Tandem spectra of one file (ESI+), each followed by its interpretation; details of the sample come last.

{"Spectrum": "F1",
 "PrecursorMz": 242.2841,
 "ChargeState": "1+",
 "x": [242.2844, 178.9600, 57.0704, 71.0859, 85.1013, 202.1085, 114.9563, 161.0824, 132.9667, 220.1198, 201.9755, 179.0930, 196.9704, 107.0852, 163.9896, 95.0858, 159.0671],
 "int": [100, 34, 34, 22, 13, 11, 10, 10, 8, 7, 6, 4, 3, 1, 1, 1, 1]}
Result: Ion formula C16H36N+; adduct and structure open. Elutes at 399 s.

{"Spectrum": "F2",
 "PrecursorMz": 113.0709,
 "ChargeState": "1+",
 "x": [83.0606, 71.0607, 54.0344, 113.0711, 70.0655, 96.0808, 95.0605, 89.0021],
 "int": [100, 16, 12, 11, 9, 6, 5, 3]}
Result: C5H9N2O+; most likely C5H8N2O as [M+H]+. No structure assigned. (p = 0.77). Elutes at 400 s.
Assigned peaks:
  54.0344 = C3H4N+
  70.0655 = C4H8N+
  71.0607 = C3H7N2+
  83.0606 = C4H7N2+
  95.0605 = C5H7N2+
  113.0711 = precursor

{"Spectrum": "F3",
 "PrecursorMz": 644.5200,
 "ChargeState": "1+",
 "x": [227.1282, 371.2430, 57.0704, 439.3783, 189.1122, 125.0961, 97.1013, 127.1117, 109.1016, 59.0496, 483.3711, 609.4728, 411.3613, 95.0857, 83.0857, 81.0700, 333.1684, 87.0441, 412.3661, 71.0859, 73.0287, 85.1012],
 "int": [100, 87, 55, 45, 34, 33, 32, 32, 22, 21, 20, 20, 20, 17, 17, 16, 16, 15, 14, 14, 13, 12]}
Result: C35H70N3O7+; most likely C35H66N2O7 as [M+NH4]+. No structure assigned. A better scan would help confirm this. (p = 0.77). Elutes at 401 s.
Assigned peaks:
  57.0704 = C4H9+
  59.0496 = C3H7O+
  71.0859 = C5H11+
  73.0287 = C3H5O2+
  81.0700 = C6H9+
  83.0857 = C6H11+
  85.1012 = C6H13+
  87.0441 = C4H7O2+
  95.0857 = C7H11+
  97.1013 = C7H13+
  109.1016 = C8H13+
  127.1117 = C8H15O+
  189.1122 = C9H17O4+
  227.1282 = C12H19O4+
  371.2430 = C20H35O6+
  439.3783 = C27H51O4+

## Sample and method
Species: Homo sapiens
Mass spectrometer: Q Exactive
Preparation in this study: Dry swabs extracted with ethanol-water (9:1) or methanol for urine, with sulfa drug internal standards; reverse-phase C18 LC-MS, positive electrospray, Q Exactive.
Sample metadata: material: arm skin; extract: ethanol-water (9:1); method: C18 positive ESI, Q Exactive; clinical group: healthy
Title: Amerindians UrbanizationGradient
